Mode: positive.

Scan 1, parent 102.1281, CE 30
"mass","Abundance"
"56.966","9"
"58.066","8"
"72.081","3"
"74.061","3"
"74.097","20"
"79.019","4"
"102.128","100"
Likely formula C6H15N ([M+H]+, ion C6H16N+). tR 9.0 min.
Peaks: m/z 58.066 C3H8N+ loss of C3H8; m/z 72.081 C4H10N+ loss of C2H6; m/z 74.097 C4H12N+ loss of C2H4; m/z 102.128 precursor
Structure candidates for C6H15N [M+H]+, most likely first: 0.55 Triethylamine, CCN(CC)CC; 0.45 something else

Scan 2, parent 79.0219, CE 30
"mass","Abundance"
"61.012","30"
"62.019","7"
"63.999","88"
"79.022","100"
Ion formula probably C2H7OS+. tR 9.0 min.
Peaks: m/z 61.012 C2H5S+ loss of H2O; m/z 79.022 precursor
Structure candidates for C2H6OS [M+H]+, most likely first: 0.41 Dimethyl sulfoxide, C[S+](C)[O-]; 0.04 2-Mercaptoethanol, OCCS; 0.55 something else

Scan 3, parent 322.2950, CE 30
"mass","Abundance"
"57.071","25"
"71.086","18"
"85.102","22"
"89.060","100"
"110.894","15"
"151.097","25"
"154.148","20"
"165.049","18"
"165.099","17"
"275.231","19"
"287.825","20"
Likely formula C17H36O4 ([M+NH4]+, ion C17H40NO4+). This ion alone may not settle the call. tR 9.0 min.
Peaks: m/z 57.071 C4H9+; m/z 71.086 C5H11+; m/z 85.102 C6H13+; m/z 151.097 C6H15O4+

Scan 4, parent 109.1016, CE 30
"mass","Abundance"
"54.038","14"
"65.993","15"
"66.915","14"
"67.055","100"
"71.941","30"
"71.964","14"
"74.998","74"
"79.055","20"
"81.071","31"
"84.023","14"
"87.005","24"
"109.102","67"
Ion formula probably C8H13+. A better scan would help confirm this. The spectrum may be mixed. tR 9.1 min.

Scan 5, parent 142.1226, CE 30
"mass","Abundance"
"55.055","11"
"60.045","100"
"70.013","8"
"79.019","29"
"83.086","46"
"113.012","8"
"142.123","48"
[M+H]+ of C8H15NO; best candidate, uncertain: N-Cyclohexylacetamide, CC(=O)NC1CCCCC1. tR 9.1 min.
Peaks: m/z 55.055 C4H7+ loss of C4H9NO; m/z 60.045 C2H6NO+ loss of C6H10; m/z 83.086 C6H11+ loss of C2H5NO; m/z 142.123 precursor
Structure candidates for C8H15NO [M+H]+, most likely first: 0.60 N-Cyclohexylacetamide, CC(=O)NC1CCCCC1; 0.40 something else

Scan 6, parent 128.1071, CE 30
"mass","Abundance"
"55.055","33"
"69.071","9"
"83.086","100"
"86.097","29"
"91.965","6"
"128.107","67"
[M+H]+ of C7H13NO; best candidate, uncertain: N-Cyclohexylformamide, O=CNC1CCCCC1. tR 9.1 min.
Peaks: m/z 55.055 C4H7+ loss of C3H7NO; m/z 69.071 C5H9+ loss of C2H5NO; m/z 83.086 C6H11+ loss of CH3NO; m/z 86.097 C5H12N+ loss of C2H2O; m/z 128.107 precursor
Structure candidates for C7H13NO [M+H]+, most likely first: 0.54 N-Cyclohexylformamide, O=CNC1CCCCC1; 0.04 Cyclohexanecarboxamide, NC(=O)C1CCCCC1; 0.42 something else

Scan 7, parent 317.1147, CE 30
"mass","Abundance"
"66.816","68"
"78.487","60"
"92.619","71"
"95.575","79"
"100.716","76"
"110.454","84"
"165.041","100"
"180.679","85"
Ion formula C16H22KO4+; adduct and structure open. This ion alone may not settle the call. Some main peaks are unassigned, so the spectrum may be mixed. tR 9.1 min.

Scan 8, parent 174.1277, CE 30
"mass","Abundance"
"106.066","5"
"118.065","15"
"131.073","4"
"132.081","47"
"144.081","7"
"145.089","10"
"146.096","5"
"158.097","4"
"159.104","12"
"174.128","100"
Likely 2,2,4-Trimethyl-1,2-dihydroquinoline, CC1=CC(C)(C)Nc2ccccc21 (C12H15N, [M+H]+). Class: Quinolines and derivatives. tR 9.1 min.
Peaks: m/z 106.066 C7H8N+ loss of C5H8; m/z 118.065 C8H8N+ loss of C4H8; m/z 132.081 C9H10N+ loss of C3H6; m/z 144.081 C10H10N+ loss of C2H6; m/z 145.089 C10H11N+•; m/z 146.096 C10H12N+ loss of C2H4; m/z 158.097 C11H12N+ loss of CH4; m/z 159.104 C11H13N+•; m/z 174.128 precursor
Structure candidates for C12H15N [M+H]+, most likely first: 0.88 2,2,4-Trimethyl-1,2-dihydroquinoline, CC1=CC(C)(C)Nc2ccccc21; 0.12 something else

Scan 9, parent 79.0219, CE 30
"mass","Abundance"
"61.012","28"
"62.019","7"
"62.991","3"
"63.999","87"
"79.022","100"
Ion formula probably C2H7OS+. tR 9.1 min.
Peaks: m/z 61.012 C2H5S+ loss of H2O; m/z 62.991 CH3OS+ loss of CH4; m/z 79.022 precursor
Structure candidates for C2H6OS [M+H]+, most likely first: 0.41 Dimethyl sulfoxide, C[S+](C)[O-]; 0.04 2-Mercaptoethanol, OCCS; 0.55 something else

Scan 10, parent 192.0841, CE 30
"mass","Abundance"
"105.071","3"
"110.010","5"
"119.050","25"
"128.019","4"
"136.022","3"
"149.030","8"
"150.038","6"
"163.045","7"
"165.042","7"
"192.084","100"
Ion formula C11H14NS+; adduct and structure open. A better scan would help confirm this. tR 9.1 min.

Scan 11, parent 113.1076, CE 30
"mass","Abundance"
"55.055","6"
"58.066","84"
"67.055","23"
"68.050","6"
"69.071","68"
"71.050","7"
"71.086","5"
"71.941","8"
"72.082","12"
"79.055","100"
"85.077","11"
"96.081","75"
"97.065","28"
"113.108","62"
Likely formula C6H12N2 ([M+H]+, ion C6H13N2+). tR 9.2 min.
Peaks: m/z 55.055 C4H7+ loss of C2H6N2; m/z 58.066 C3H8N+ loss of C3H5N; m/z 67.055 C5H7+ loss of CH6N2; m/z 68.050 C4H6N+ loss of C2H7N; m/z 69.071 C5H9+ loss of CH4N2; m/z 71.086 C5H11+ loss of CH2N2; m/z 72.082 C4H10N+ loss of C2H3N; m/z 85.077 C4H9N2+ loss of C2H4; m/z 96.081 C6H10N+ loss of NH3; m/z 113.108 precursor

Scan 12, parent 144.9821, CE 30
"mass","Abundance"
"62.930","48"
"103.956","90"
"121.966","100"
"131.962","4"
Reads as inorganic or metal-containing ion. tR 9.2 min.

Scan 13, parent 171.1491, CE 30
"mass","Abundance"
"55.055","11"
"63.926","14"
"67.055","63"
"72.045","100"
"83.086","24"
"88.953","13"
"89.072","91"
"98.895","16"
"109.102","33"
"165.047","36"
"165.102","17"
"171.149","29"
Likely formula C9H18N2O ([M+H]+, ion C9H19N2O+). tR 9.2 min.
Peaks: m/z 55.055 C4H7+; m/z 67.055 C5H7+; m/z 72.045 C3H6NO+ loss of C6H13N; m/z 83.086 C6H11+ loss of C3H8N2O; m/z 89.072 C3H9N2O+ loss of C6H10; m/z 109.102 C8H13+ loss of CH6N2O; m/z 171.149 precursor
Structure candidates for C9H18N2O [M+H]+, most likely first: 0.17 3-Cyclohexyl-1,1-dimethylurea, CN(C)C(=O)NC1CCCCC1; 0.83 something else

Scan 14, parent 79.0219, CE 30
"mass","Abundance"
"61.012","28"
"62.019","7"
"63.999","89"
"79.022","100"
Ion formula probably C2H7OS+. tR 9.3 min.
Peaks: m/z 61.012 C2H5S+ loss of H2O; m/z 79.022 precursor
Structure candidates for C2H6OS [M+H]+, most likely first: 0.41 Dimethyl sulfoxide, C[S+](C)[O-]; 0.04 2-Mercaptoethanol, OCCS; 0.55 something else

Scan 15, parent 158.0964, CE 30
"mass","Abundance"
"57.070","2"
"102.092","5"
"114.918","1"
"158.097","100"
Ion formula probably C11H12N+. A better scan would help confirm this. tR 9.3 min.

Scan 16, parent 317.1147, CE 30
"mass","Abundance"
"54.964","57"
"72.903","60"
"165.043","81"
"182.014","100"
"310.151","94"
Ion formula C16H22KO4+; adduct and structure open. This ion alone may not settle the call. Some main peaks are unassigned, so the spectrum may be mixed. tR 9.3 min.

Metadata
Species: Homo sapiens
Instrument: Thermo Q Exactive Orbitrap
Material: cultured cells
Treatment: normoxia (control)
Time: 24 h
Strain: T24 bladder cancer cell line
Method: positive mode, reversed phase
Sample: chromatography: Reversed phase; Acquity UPLC HSS T3 (150 x 2.1mm,1.8um)
Title: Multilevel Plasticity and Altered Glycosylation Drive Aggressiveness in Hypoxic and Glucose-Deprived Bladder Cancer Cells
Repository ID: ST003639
